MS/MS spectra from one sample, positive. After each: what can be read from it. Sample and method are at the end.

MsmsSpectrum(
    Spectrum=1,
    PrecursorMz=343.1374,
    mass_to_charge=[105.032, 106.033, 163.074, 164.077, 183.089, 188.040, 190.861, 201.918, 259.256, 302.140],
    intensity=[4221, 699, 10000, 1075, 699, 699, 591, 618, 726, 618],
    ann=["C7H5O+", "", "C10H11O2+ (loss of C6H12O6)", "", "", "", "", "", "", ""]
)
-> Best ion formula, uncertain: C16H23O8+. Another ion of the same compound would help confirm this. Eluted at 48 s.

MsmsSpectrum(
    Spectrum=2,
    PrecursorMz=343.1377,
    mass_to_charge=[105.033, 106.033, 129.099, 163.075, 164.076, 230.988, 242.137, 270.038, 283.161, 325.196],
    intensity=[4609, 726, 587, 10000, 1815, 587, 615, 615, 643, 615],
    ann=["C7H5O+", "", "", "C10H11O2+ (loss of C6H12O6)", "", "", "", "", "", ""]
)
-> Best ion formula, uncertain: C16H23O8+. Another ion of the same compound would help confirm this. Eluted at 50 s.

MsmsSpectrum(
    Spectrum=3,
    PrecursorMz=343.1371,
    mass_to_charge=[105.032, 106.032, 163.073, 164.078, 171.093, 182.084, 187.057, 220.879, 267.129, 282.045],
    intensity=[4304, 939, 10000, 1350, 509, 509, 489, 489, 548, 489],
    ann=["C7H5O+", "", "C10H11O2+ (loss of C6H12O6)", "", "", "", "C8H11O5+ (loss of C8H12O3)", "", "", ""]
)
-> Best ion formula, uncertain: C16H23O8+. Another ion of the same compound would help confirm this. Eluted at 88 s.

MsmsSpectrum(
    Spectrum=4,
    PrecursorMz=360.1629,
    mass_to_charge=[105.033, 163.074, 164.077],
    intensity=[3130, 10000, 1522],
    ann=["C7H5O+", "C10H11O2+ (loss of C6H15NO6)", ""]
)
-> Ion C16H26NO8+, likely [M+NH4]+ of C16H22O8; structure open. This scan alone may not settle the call. Eluted at 93 s.

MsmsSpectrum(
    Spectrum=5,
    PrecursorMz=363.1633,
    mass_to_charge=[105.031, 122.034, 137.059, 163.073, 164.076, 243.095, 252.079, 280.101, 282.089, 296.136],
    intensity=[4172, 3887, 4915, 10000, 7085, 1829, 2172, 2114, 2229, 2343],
    ann=["C7H5O+", "", "", "C10H11O2+", "", "", "", "", "", ""]
)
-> Best ion formula, uncertain: C20H24FO5+. This scan alone may not settle the call. Eluted at 174 s.

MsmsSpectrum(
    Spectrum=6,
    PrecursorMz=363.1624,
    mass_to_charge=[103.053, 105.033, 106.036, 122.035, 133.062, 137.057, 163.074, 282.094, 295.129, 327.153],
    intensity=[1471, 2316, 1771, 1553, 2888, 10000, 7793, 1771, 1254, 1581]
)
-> Best ion formula, uncertain: C20H24FO5+. This scan alone may not settle the call. Some main peaks are unassigned, so the spectrum may be mixed. Eluted at 175 s.

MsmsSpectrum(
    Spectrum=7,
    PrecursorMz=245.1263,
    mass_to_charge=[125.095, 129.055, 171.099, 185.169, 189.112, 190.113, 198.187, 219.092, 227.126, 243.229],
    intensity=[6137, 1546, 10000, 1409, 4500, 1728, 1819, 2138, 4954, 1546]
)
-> Best ion formula, uncertain: C14H17N2O2+. This scan alone may not settle the call. Eluted at 176 s.

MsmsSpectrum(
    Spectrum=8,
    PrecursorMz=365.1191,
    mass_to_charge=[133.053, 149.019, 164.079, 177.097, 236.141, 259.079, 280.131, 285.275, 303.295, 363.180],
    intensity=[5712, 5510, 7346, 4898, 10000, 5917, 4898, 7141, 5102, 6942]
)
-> Best ion formula, uncertain: C16H22NaO8+. This spectrum alone may not be enough to confirm it. Eluted at 180 s.

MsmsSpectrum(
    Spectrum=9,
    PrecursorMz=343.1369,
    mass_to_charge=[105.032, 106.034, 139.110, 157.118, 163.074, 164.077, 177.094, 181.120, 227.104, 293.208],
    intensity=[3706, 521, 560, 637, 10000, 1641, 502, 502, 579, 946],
    ann=["C7H5O+", "", "C9H15O+", "", "C10H11O2+ (loss of C6H12O6)", "", "", "C11H17O2+ (loss of C5H6O6)", "C15H15O2+ (loss of CH8O6)", ""]
)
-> Best ion formula, uncertain: C16H23O8+. Another ion of the same compound would help confirm this. Eluted at 265 s.

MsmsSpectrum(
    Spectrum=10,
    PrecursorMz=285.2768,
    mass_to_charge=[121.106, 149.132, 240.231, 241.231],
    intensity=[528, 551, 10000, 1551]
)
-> Best ion formula, uncertain: C18H37O2+. This scan alone may not settle the call. Eluted at 272 s.

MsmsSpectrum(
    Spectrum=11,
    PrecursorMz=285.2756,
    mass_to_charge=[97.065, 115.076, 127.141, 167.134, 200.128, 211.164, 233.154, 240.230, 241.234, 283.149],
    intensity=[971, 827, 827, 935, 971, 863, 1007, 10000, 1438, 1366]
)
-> Best ion formula, uncertain: C18H37O2+. This scan alone may not settle the call. Eluted at 274 s.

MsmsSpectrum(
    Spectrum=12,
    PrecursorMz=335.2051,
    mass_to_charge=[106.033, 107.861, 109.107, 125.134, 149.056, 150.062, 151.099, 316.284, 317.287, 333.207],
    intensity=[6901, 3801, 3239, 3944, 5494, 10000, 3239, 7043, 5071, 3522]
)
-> Best ion formula, uncertain: C16H31O7+. This spectrum alone may not be enough to confirm it. Eluted at 288 s.

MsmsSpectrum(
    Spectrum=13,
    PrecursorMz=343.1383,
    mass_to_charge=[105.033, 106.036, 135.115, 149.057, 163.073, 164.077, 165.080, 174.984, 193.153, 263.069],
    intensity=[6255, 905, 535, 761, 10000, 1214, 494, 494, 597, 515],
    ann=["C7H5O+", "", "C10H15+", "C9H9O2+ (loss of C7H14O6)", "C10H11O2+ (loss of C6H12O6)", "", "", "", "", ""]
)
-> Best ion formula, uncertain: C16H23O8+. Another ion of the same compound would help confirm this. Eluted at 326 s.

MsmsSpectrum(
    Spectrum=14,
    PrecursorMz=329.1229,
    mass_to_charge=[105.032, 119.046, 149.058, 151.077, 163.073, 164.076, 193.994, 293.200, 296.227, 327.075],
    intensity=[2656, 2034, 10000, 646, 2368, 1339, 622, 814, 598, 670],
    ann=["C7H5O+", "C3H7N2O3+", "C9H9O2+ (loss of C7H8N4O2)", "", "", "", "", "", "", ""]
)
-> Best ion formula, uncertain: C16H17N4O4+. Eluted at 341 s.

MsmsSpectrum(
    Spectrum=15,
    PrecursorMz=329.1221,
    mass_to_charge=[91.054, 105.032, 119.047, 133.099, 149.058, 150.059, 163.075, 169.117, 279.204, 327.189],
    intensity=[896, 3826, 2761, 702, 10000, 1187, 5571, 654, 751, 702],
    ann=["C7H7+", "", "", "C10H13+ (loss of C6H4N4O4)", "", "", "C10H11O2+ (loss of C6H6N4O2)", "", "", ""]
)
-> Ion C16H17N4O4+, likely [M+H]+ of C16H16N4O4; structure open. This scan alone may not settle the call. Eluted at 342 s.

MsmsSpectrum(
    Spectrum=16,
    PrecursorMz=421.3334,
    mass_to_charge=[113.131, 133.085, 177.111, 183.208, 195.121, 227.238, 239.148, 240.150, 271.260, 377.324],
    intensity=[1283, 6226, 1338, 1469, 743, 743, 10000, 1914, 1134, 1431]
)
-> Best ion formula, uncertain: C26H45O4+. This scan alone may not settle the call. Eluted at 407 s.

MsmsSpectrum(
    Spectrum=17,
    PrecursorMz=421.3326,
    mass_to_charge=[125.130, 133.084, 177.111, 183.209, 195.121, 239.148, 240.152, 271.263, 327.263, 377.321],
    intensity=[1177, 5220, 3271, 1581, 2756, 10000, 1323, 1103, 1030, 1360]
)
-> Best ion formula, uncertain: C26H45O4+. This scan alone may not settle the call. Some main peaks are unassigned, so the spectrum may be mixed. Eluted at 409 s.

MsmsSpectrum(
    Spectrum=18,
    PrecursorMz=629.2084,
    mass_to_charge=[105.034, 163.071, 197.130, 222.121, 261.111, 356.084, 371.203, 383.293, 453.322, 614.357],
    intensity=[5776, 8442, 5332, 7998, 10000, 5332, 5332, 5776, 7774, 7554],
    ann=["C7H5O+", "C8H12NaO2+", "", "", "", "", "", "", "", ""]
)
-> Best ion formula, uncertain: C26H38NaO16+. Another ion of the same compound would help confirm this. Eluted at 415 s.

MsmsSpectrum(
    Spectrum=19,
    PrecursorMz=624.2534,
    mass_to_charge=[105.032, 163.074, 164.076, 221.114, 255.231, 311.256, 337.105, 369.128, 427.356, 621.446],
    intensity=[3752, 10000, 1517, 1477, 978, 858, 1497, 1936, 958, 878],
    ann=["C7H5O+", "C10H11O2+", "", "C13H17O3+", "C16H31O2+", "C19H35O3+", "C20H17O5+", "", "", ""]
)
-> Best ion formula, uncertain: C26H42NO16+. This scan alone may not settle the call. Eluted at 416 s.

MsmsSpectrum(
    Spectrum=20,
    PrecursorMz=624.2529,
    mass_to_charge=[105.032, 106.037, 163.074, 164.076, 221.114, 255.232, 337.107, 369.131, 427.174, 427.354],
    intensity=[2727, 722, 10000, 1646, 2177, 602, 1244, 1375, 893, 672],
    ann=["C7H5O+", "", "C10H11O2+", "", "C13H17O3+", "C16H31O2+", "C20H17O5+", "", "", ""]
)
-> Best ion formula, uncertain: C26H42NO16+. This scan alone may not settle the call. Eluted at 417 s.

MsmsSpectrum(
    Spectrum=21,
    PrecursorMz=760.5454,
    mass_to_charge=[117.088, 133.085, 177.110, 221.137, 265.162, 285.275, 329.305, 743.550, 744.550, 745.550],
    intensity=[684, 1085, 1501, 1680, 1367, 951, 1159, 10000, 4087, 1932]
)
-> Best ion formula, uncertain: C37H78NO14+. Eluted at 434 s.

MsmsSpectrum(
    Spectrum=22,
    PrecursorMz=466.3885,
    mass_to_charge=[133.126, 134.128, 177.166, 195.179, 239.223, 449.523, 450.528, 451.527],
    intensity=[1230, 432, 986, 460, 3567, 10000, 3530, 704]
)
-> Best ion formula, uncertain: C28H52NO4+. Another ion of the same compound would help confirm this. Some main peaks are unassigned, so the spectrum may be mixed. Eluted at 462 s.

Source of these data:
Source: Homo sapiens
Instrument: maXis
Preparation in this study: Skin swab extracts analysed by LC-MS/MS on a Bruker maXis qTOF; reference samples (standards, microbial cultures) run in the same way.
Sample: material: skin swab
Dataset: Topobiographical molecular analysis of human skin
